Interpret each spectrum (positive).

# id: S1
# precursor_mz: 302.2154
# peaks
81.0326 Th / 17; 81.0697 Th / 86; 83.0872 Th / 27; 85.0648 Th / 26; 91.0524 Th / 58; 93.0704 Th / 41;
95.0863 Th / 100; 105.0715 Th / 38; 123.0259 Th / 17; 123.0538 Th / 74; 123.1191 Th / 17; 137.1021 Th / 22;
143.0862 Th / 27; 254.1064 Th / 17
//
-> By mass alone: 95.0863 C7H11+, 93.0704 C7H9+, 83.0872 C6H11+. Eluted at 181 s.

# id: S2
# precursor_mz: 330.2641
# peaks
79.0536 Th / 34 (C6H7+); 81.0700 Th / 100 (C6H9+); 83.0861 Th / 26 (C6H11+); 85.0264 Th / 26; 91.0547 Th / 89 (C7H7+); 93.0710 Th / 51 (C7H9+);
94.0710 Th / 23; 95.0867 Th / 79 (C7H11+); 105.0697 Th / 58 (C8H9+); 107.0873 Th / 29; 109.1008 Th / 50 (C8H13+); 129.0668 Th / 24;
139.1132 Th / 29 (C9H15O+ (loss of C9H21NO3)); 155.1083 Th / 34 (C9H15O2+ (loss of C9H21NO2))
//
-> Tentative composition C18H36NO4+. Eluted at 183 s.

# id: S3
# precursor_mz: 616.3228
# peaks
79.0525 Th / 3; 84.0443 Th / 2; 86.0967 Th / 44 (C5H12N+); 91.0522 Th / 2; 98.9815 Th / 3; 104.1077 Th / 22 (C5H14NO+);
105.0708 Th / 2; 125.0002 Th / 36 (C2H6O4P+); 129.0700 Th / 3; 184.0734 Th / 100 (C5H15NO4P+); 185.0745 Th / 4; 600.3263 Th / 2;
614.3079 Th / 4; 616.3221 Th / 7 (C30H51NO10P+ precursor)
//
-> A weak lead: LPC 22:6;O3, C30H50NO10P, [M+H]+. Eluted at 170 s.

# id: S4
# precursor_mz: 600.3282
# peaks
79.0552 Th / 4; 81.0713 Th / 3; 86.0969 Th / 46 (C5H12N+); 87.0982 Th / 2; 95.0851 Th / 2; 98.9845 Th / 4;
104.1070 Th / 28 (C5H14NO+); 105.1115 Th / 2; 123.1165 Th / 2; 125.0000 Th / 46 (C2H6O4P+); 166.0630 Th / 2; 184.0736 Th / 100 (C5H15NO4P+);
582.3150 Th / 3; 600.3319 Th / 8
//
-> C30H51NO9P+; most likely C30H50NO9P as [M+H]+. No structure assigned. Class: Glycerophospholipids. Eluted at 177 s.

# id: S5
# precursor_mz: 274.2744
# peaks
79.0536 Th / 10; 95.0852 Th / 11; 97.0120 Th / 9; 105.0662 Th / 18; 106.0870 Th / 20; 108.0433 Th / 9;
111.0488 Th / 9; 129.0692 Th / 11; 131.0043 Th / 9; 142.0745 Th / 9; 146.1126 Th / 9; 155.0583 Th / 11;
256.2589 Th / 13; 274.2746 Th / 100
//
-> Tentative composition C16H36NO2+. Eluted at 178 s.

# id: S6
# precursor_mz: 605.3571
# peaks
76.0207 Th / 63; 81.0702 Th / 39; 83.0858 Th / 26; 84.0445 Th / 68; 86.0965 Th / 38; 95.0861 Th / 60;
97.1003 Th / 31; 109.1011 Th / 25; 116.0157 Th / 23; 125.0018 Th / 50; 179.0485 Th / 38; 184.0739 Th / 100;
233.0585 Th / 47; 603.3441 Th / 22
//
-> By mass alone: 97.1003 C7H13+, 95.0861 C7H11+, 86.0965 C5H12N+, 83.0858 C6H11+, 81.0702 C6H9+. Eluted at 171 s.

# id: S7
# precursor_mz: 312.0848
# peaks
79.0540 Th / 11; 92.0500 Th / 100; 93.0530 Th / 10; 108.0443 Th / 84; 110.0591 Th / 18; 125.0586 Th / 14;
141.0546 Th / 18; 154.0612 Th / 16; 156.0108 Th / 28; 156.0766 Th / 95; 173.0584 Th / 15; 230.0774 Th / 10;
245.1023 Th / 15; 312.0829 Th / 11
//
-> Tentatively Sulfadimethoxine, COc1cc(NS(=O)(=O)c2ccc(N)cc2)nc(OC)n1 (C12H14N4O4S, [M+H]+). The selected precursor is its M+1 isotope peak. Eluted at 180 s.

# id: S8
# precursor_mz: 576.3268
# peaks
79.0554 Th / 3; 81.0705 Th / 8 (C6H9+); 86.0969 Th / 62 (C5H12N+); 87.1006 Th / 4; 91.0543 Th / 8 (C7H7+); 98.9838 Th / 5 (H4O4P+);
104.1074 Th / 28 (C5H14NO+); 123.0545 Th / 3; 124.9997 Th / 42 (C2H6O4P+); 166.0647 Th / 3; 184.0737 Th / 100 (C5H15NO4P+); 185.0768 Th / 4;
558.3271 Th / 3; 576.3303 Th / 8 (C28H51NO9P+ precursor)
//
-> C28H51NO9P+; most likely C28H50NO9P as [M+H]+. No structure assigned. Class: Glycerophospholipids. Eluted at 180 s.

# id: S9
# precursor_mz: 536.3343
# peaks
81.0701 Th / 2; 86.0965 Th / 51 (C5H12N+); 87.0990 Th / 3; 98.9838 Th / 5 (H4O4P+); 104.1069 Th / 21 (C5H14NO+); 125.0000 Th / 45 (C2H6O4P+);
143.0108 Th / 2; 166.0627 Th / 3; 184.0735 Th / 100 (C5H15NO4P+); 185.0778 Th / 7; 518.3229 Th / 13 (C26H49NO7P+ (loss of H2O)); 519.3295 Th / 3;
534.3205 Th / 3; 536.3294 Th / 2 (C26H51NO8P+ precursor)
//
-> C26H51NO8P+; most likely C26H50NO8P as [M+H]+. No structure assigned. Class: Glycerophospholipids. Eluted at 181 s.

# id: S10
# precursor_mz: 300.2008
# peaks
79.0541 Th / 100 (C6H7+); 81.0698 Th / 66 (C6H9+); 83.0426 Th / 18; 91.0554 Th / 18 (C7H7+); 93.0691 Th / 84 (C7H9+); 95.0834 Th / 18;
97.0961 Th / 19; 105.0695 Th / 18 (C8H9+ (loss of C5H17N5O3)); 107.0829 Th / 24 (C3H11N2O2+ (loss of C10H15N3O)); 117.0714 Th / 23 (C9H9+ (loss of C4H17N5O3)); 121.0466 Th / 18; 132.9963 Th / 17;
171.1192 Th / 17; 207.1269 Th / 16
//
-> Tentative composition C13H26N5O3+. This spectrum alone may not be enough to confirm it. Eluted at 175 s.

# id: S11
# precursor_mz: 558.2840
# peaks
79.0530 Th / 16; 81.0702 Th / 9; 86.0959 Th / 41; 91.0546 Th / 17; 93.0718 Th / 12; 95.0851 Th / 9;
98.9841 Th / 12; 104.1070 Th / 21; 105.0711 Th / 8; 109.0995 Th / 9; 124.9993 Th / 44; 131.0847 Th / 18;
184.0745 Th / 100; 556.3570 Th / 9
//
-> By mass alone: 104.1070 C5H14NO+, 91.0546 C7H7+, 86.0959 C5H12N+, 81.0702 C6H9+. Often a marker: 104.1070 (choline), 91.0546 (benzyl or tropylium); isomers are possible. Formula candidates: C27H45NO9P+, score 0.18. Eluted at 178 s.

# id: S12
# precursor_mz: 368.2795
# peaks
79.0540 Th / 17 (C6H7+); 81.0703 Th / 15 (C6H9+); 85.0285 Th / 100 (C4H5O2+); 105.0678 Th / 25; 107.0501 Th / 24 (C7H7O+); 107.0876 Th / 9;
109.0416 Th / 8; 109.1007 Th / 10 (C8H13+); 113.0618 Th / 11; 117.0682 Th / 10; 123.0798 Th / 11 (C8H11O+); 128.0621 Th / 13;
171.0684 Th / 9; 368.2789 Th / 36 (C21H38NO4+ precursor)
//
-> Tentative composition C21H38NO4+. Eluted at 182 s.

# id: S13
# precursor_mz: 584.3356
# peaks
86.0966 Th / 58 (C5H12N+); 87.1002 Th / 6; 91.0547 Th / 5 (C7H7+); 98.9854 Th / 8 (H4O4P+); 104.1076 Th / 34 (C5H14NO+); 105.1101 Th / 2;
125.0007 Th / 44 (C2H6O4P+); 143.0090 Th / 2; 184.0736 Th / 100 (C5H15NO4P+); 185.0755 Th / 5; 548.3139 Th / 3; 566.3262 Th / 11 (C30H49NO7P+ (loss of H2O));
567.3234 Th / 4; 582.3153 Th / 6
//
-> A weak lead: LPC 22:6;O, C30H50NO8P, [M+H]+. Eluted at 184 s.

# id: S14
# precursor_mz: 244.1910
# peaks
79.0536 Th / 25 (C6H7+ (loss of C7H19NO3)); 83.0498 Th / 23 (C5H7O+ (loss of C8H19NO2)); 91.0528 Th / 19 (C7H7+ (loss of C6H19NO3)); 93.0695 Th / 40 (C7H9+ (loss of C6H17NO3)); 95.0848 Th / 22 (C7H11+ (loss of C6H15NO3)); 129.0665 Th / 18;
140.0688 Th / 18; 163.1449 Th / 40; 180.1731 Th / 30 (C12H22N+ (loss of CH2O2 + H2O)); 198.1869 Th / 31 (C12H24NO+ (loss of CH2O2)); 201.1333 Th / 17; 209.1727 Th / 25;
226.1806 Th / 100 (C13H24NO2+ (loss of H2O)); 227.1744 Th / 17
//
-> C13H26NO3+; most likely C13H25NO3 as [M+H]+. No structure assigned. Eluted at 171 s.
Ranked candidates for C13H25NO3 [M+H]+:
N-Undecanoylglycine, CCCCCCCCCCC(=O)NCC(=O)O, p=0.22
something else, p=0.78

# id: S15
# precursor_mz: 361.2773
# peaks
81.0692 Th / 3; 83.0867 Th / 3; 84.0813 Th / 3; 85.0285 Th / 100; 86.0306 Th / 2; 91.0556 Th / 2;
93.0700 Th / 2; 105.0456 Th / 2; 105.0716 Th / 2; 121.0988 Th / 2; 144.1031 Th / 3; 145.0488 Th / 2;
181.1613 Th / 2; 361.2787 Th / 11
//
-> Formula candidates: C20H41O3S+, score 0.29; C23H37O3+, score 0.26. Eluted at 171 s.

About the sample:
Source: Mus musculus
Mass spectrometer: maXis
Study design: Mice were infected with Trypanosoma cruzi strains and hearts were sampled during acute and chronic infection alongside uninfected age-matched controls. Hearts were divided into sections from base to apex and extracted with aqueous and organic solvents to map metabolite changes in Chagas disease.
Health: uninfected control
Material: heart tissue
Study: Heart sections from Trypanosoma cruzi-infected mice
